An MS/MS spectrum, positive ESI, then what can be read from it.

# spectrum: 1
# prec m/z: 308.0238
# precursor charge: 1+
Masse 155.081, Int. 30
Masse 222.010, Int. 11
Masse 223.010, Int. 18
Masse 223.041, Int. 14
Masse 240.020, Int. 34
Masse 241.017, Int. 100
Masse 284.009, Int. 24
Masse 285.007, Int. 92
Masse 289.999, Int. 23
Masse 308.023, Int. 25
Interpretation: No formula scored well. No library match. RT 43 s.

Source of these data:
Species: Alternaria
MS platform: Q Exactive
Preparation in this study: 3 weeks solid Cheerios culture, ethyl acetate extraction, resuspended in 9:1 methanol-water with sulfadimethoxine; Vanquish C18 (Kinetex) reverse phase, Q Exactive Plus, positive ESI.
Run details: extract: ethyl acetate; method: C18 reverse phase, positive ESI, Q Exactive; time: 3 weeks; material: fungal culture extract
Study: Chemical and Genetic Fungal Diversity
Tags: LCMS, ALTERNARIA
